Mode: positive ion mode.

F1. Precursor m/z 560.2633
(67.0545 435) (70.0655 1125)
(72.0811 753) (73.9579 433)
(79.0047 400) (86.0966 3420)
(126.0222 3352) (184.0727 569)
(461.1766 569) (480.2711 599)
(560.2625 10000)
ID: Fragments with one fitting formula: 86.0966 C5H12N+, 72.0811 C4H10N+, 70.0655 C4H8N+, 67.0545 C5H7+. Commonly read as 70.0655 (proline immonium), though other structures fit. Elutes at 3.8 min.

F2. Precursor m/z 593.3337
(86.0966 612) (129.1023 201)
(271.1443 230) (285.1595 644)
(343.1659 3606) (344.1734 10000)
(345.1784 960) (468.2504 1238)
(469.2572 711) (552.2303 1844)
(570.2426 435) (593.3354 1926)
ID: Likely formula C33H44N4O6 ([M+H]+, ion C33H45N4O6+). Class: Tetrapyrroles and derivatives. Elutes at 3.8 min.
Structure candidates for C33H44N4O6 [M+H]+, most likely first: CCC1=C(C)C(Cc2[nH]c(C=C3N=C(CC4NC(=O)C(C)C4CC)C(C)=C3CCC(=O)O)c(CCC(=O)O)c2C)NC1=O (in silico): 16% | none of these: 84%
Peak assignments: m/z 86.0966 C5H12N+ | m/z 285.1595 C17H21N2O2+ | m/z 343.1659 C19H23N2O4+ | m/z 344.1734 C19H24N2O4+• | m/z 468.2504 C26H34N3O5+ (loss of C7H11NO) | m/z 593.3354 precursor

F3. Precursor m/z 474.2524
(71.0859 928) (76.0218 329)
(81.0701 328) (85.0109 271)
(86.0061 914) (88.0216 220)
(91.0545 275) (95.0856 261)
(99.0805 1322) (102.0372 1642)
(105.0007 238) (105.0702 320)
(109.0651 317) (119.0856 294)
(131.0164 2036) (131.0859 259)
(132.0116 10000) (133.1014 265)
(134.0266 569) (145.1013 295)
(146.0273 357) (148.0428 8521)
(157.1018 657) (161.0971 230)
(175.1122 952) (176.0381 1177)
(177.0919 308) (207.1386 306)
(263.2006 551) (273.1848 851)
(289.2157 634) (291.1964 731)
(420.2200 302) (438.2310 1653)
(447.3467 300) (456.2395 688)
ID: Likely formula C23H39NO7S ([M+H]+, ion C23H40NO7S+). This scan alone may not settle the call. Elutes at 3.8 min.
Peak assignments: m/z 71.0859 C5H11+ | m/z 86.0061 C3H4NS+ | m/z 99.0805 C6H11O+ | m/z 102.0372 C4H8NS+ | m/z 131.0164 C5H7O2S+ | m/z 132.0116 C4H6NO2S+ | m/z 134.0266 C4H8NO2S+ | m/z 148.0428 C5H10NO2S+ | m/z 157.1018 C12H13+ | m/z 175.1122 C12H15O+ | m/z 176.0381 C6H10NO3S+ | m/z 263.2006 C17H27O2+ | m/z 273.1848 C18H25O2+ | m/z 289.2157 C19H29O2+ (loss of C4H11NO5S) | m/z 291.1964 C18H27O3+ (loss of C5H13NO4S) | m/z 438.2310 C23H36NO5S+ (loss of 2 H2O)
